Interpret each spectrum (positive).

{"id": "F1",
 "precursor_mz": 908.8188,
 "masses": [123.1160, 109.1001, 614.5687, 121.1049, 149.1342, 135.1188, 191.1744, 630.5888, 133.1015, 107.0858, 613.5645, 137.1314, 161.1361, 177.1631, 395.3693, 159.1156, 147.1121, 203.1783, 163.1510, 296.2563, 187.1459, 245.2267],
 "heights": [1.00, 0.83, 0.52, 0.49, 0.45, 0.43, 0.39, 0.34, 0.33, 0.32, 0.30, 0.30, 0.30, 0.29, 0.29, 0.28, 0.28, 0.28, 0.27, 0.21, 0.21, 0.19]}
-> Best ion formula, uncertain: C63H106NO2+. Eluted at 583 s. CE 20.

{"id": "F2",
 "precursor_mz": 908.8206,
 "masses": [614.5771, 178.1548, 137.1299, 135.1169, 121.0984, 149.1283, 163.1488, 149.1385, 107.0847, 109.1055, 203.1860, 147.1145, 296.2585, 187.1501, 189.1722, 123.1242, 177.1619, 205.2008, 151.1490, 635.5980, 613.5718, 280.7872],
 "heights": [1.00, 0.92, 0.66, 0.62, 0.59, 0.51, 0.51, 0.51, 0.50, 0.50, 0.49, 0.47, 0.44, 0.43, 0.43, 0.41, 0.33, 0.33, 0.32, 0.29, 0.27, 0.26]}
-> Best ion formula, uncertain: C63H106NO2+. Eluted at 588 s. CE 20.

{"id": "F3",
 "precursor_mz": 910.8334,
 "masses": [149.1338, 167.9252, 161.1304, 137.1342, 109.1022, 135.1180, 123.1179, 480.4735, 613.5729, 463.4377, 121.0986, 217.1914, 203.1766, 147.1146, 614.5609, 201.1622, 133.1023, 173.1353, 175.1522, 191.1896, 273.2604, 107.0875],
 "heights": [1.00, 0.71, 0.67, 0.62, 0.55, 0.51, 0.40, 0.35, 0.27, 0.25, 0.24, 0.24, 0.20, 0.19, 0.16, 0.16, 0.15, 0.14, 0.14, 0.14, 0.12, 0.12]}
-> By mass alone: 135.1180 C10H15+, 133.1023 C10H13+, 123.1179 C9H15+, 109.1022 C8H13+. Eluted at 602 s. CE 20.

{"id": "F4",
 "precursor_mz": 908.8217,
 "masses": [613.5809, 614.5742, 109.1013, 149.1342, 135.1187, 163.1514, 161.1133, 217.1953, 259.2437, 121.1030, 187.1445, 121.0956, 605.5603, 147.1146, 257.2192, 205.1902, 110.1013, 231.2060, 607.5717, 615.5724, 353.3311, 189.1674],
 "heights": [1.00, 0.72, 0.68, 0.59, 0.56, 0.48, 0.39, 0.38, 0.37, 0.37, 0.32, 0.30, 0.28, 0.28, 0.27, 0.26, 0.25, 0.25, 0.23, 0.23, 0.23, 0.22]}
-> By mass alone: 109.1013 C8H13+. Eluted at 588 s. CE 20.

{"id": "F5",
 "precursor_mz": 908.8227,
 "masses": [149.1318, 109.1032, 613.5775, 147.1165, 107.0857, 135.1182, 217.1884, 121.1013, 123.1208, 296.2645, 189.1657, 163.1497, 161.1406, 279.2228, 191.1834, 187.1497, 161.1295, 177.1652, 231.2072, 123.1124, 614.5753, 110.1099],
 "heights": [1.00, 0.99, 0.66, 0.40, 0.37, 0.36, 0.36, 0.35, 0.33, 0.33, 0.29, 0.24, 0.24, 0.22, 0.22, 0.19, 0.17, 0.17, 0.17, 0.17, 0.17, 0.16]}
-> By mass alone: 161.1406 C6H17N4O+, 147.1165 C11H15+, 121.1013 C9H13+, 107.0857 C8H11+. Eluted at 584 s. CE 20.

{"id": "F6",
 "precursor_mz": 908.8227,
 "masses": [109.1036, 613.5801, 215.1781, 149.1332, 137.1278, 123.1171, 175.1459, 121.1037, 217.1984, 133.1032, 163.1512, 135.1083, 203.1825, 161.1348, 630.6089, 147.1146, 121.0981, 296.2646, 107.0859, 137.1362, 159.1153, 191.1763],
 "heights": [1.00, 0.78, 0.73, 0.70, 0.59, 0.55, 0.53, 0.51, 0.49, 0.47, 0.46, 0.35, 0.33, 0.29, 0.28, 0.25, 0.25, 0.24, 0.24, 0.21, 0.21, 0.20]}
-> By mass alone: 149.1332 C11H17+, 123.1171 C9H15+, 107.0859 C8H11+. Eluted at 584 s. CE 20.

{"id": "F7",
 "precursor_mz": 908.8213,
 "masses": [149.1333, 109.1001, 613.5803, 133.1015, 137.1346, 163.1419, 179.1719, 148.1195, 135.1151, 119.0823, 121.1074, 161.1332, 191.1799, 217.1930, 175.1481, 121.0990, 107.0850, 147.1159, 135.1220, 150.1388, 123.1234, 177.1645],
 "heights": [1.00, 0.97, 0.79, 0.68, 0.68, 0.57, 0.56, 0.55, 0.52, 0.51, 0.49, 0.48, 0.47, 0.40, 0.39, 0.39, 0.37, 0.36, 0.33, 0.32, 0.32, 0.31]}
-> Best ion formula, uncertain: C63H106NO2+. Some main peaks are unassigned, so the spectrum may be mixed. Eluted at 587 s. CE 20.

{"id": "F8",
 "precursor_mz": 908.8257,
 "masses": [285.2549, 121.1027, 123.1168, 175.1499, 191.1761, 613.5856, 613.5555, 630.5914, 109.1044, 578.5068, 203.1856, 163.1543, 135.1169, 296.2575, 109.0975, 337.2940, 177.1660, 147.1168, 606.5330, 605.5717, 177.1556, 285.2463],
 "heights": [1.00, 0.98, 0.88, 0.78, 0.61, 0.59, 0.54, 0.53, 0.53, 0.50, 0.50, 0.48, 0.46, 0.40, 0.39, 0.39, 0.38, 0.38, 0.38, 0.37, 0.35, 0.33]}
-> By mass alone: 163.1543 C6H19N4O+, 147.1168 C11H15+, 135.1169 C10H15+, 123.1168 C9H15+. Eluted at 590 s. CE 20.

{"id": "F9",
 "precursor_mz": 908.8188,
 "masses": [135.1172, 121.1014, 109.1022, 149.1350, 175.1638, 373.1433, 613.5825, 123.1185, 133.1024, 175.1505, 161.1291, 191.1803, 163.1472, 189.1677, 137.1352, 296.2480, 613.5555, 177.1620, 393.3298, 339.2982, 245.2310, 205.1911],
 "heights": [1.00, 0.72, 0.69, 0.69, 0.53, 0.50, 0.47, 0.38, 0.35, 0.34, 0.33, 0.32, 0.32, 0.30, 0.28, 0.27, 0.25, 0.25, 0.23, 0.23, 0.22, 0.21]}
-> By mass alone: 135.1172 C10H15+, 121.1014 C9H13+, 109.1022 C8H13+. Eluted at 584 s. CE 20.

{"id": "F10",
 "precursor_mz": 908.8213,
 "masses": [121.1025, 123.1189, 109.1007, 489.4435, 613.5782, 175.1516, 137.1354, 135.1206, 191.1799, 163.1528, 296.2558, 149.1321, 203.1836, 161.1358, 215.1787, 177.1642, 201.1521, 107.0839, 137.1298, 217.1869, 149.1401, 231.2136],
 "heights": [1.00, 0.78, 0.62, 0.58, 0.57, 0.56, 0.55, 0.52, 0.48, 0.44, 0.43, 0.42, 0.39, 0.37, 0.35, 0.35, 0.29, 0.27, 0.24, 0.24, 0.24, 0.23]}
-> Best ion formula, uncertain: C63H106NO2+. Some main peaks are unassigned, so the spectrum may be mixed. Eluted at 585 s. CE 20.

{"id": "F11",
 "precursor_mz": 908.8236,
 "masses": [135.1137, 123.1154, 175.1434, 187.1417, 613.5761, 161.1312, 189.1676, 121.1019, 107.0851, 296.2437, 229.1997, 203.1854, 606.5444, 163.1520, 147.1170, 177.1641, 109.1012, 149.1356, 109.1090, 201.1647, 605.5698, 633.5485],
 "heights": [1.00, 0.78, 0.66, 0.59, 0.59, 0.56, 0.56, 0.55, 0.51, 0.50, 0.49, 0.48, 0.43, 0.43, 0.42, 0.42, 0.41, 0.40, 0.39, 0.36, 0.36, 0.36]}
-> By mass alone: 147.1170 C11H15+, 121.1019 C9H13+, 109.1012 C8H13+, 107.0851 C8H11+. Eluted at 589 s. CE 20.

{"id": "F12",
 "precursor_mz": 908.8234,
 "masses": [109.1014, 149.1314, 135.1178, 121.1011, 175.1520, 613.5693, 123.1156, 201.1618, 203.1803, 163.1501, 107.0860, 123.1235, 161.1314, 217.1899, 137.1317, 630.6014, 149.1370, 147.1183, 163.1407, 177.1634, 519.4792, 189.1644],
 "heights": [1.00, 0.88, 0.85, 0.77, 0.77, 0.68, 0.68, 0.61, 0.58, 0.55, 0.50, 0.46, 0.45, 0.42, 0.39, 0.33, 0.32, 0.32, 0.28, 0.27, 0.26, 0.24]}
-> By mass alone: 135.1178 C10H15+, 121.1011 C9H13+, 109.1014 C8H13+, 107.0860 C8H11+. Eluted at 586 s. CE 20.

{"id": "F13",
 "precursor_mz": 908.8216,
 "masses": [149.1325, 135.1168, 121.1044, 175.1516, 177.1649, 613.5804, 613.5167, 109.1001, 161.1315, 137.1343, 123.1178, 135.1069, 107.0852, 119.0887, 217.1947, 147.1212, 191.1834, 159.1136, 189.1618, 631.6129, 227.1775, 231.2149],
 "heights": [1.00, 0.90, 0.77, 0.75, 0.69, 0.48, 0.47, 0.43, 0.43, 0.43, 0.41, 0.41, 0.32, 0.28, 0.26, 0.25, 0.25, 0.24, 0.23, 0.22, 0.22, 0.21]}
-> By mass alone: 149.1325 C11H17+, 135.1168 C10H15+, 123.1178 C9H15+, 107.0852 C8H11+. Eluted at 583 s. CE 20.

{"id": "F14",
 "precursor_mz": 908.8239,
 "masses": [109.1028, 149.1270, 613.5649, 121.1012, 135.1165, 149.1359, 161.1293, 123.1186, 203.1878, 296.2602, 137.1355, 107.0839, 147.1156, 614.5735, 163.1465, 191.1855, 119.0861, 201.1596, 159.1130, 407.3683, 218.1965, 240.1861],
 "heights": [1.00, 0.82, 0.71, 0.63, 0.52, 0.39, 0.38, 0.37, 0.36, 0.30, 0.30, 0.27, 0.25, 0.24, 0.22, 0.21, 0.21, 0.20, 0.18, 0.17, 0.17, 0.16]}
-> By mass alone: 135.1165 C10H15+, 121.1012 C9H13+, 119.0861 C9H11+. Eluted at 587 s. CE 20.

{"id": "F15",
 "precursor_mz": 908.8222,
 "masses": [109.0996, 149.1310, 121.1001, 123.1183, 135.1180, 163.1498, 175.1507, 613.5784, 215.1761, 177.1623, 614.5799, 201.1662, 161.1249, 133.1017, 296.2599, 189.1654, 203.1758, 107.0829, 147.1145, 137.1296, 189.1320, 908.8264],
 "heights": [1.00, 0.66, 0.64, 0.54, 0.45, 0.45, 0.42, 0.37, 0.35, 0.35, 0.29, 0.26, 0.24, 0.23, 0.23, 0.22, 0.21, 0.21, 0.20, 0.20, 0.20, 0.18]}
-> By mass alone: 135.1180 C10H15+, 133.1017 C10H13+. Eluted at 586 s. CE 20.

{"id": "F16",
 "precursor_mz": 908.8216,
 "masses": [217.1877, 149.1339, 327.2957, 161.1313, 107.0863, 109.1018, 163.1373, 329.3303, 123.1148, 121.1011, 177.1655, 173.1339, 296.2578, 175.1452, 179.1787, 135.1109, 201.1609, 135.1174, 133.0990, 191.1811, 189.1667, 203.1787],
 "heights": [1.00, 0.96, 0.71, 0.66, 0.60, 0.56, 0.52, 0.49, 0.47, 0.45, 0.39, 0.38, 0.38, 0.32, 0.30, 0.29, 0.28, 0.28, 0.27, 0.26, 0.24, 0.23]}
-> By mass alone: 135.1174 C10H15+, 121.1011 C9H13+, 109.1018 C8H13+, 107.0863 C8H11+. Eluted at 583 s. CE 20.

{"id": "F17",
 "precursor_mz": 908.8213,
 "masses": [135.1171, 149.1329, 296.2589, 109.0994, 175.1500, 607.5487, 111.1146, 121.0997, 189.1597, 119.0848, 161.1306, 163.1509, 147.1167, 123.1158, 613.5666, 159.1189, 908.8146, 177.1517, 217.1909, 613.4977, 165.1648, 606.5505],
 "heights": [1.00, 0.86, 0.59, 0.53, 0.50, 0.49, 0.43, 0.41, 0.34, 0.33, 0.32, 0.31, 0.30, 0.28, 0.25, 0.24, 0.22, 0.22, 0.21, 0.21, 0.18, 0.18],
 "ion": ["C10H15+", "C11H17+", "C18H34NO2+", "", "", "C42H71O2+", "", "", "", "C9H11+", "", "", "C11H15+", "C9H15+", "C45H73+", "", "precursor", "C12H19N+•", "", "C43H65O2+", "C12H21+", ""]}
-> Best ion formula, uncertain: C63H106NO2+. Estimated probability 0.57. Eluted at 587 s. CE 20.

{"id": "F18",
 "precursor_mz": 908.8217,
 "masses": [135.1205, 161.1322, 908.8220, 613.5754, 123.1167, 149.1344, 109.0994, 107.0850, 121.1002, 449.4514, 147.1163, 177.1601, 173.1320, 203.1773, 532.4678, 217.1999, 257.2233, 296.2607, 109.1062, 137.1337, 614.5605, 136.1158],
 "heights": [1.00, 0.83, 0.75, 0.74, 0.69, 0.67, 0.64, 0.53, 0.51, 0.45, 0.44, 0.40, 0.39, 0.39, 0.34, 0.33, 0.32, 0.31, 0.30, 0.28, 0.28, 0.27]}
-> By mass alone: 173.1320 C13H17+, 161.1322 C12H17+, 147.1163 C11H15+, 137.1337 C10H17+, 123.1167 C9H15+, 107.0850 C8H11+. Eluted at 588 s. CE 20.

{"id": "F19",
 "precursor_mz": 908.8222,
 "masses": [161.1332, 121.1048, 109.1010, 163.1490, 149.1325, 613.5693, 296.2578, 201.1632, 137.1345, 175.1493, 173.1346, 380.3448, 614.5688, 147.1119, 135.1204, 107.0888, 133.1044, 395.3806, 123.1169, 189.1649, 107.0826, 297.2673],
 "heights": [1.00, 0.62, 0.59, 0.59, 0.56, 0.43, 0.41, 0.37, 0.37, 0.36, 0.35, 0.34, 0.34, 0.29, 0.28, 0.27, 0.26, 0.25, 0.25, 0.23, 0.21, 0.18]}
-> By mass alone: 163.1490 C12H19+, 161.1332 C12H17+, 149.1325 C11H17+, 147.1119 C6H15N2O2+, 123.1169 C9H15+, 109.1010 C8H13+. Eluted at 585 s. CE 20.

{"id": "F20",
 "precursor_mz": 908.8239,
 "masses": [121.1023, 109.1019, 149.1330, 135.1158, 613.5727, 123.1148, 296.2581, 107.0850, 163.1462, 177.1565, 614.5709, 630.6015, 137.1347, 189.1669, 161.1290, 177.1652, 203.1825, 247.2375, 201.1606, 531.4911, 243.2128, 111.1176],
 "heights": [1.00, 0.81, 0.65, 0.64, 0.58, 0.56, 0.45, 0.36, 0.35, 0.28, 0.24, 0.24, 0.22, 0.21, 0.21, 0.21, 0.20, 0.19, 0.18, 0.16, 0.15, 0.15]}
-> By mass alone: 149.1330 C11H17+, 121.1023 C9H13+, 111.1176 C8H15+, 109.1019 C8H13+, 107.0850 C8H11+. Eluted at 587 s. CE 20.

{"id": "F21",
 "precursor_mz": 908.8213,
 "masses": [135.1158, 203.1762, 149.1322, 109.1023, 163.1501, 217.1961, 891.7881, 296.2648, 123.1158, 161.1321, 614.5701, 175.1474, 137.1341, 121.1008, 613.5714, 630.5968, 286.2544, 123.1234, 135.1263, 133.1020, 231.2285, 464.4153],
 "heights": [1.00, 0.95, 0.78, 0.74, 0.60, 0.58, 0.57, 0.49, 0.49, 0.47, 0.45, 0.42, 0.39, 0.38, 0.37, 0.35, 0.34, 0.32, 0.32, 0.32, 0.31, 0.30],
 "ion": ["C10H15+", "", "C11H17+", "C8H13+", "", "C16H25+", "", "", "C9H15+", "C12H17+", "C44H72N+", "C13H19+", "", "C9H13+", "C45H73+", "C45H76N+", "C20H32N+", "", "", "C10H13+", "", ""]}
-> Best ion formula, uncertain: C63H106NO2+. Estimated probability 0.57. Eluted at 585 s. CE 20.

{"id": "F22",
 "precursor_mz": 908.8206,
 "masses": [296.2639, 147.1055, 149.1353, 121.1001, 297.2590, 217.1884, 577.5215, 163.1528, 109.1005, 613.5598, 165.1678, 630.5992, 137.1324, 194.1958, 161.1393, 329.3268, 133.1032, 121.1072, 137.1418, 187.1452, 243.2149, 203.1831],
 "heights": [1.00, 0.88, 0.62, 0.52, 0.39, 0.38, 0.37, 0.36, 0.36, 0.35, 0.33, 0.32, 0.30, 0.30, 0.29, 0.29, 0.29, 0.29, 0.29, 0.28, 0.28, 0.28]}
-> Best ion formula, uncertain: C63H106NO2+. Some main peaks are unassigned, so the spectrum may be mixed. Eluted at 588 s. CE 20.

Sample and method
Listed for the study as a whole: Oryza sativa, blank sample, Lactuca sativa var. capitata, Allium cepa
Mass spectrometer: Waters Xevo G2 Q-Tof
Run details: organism: Ananas comosus; tissue: vegetative shoot apex, leaf
Dataset: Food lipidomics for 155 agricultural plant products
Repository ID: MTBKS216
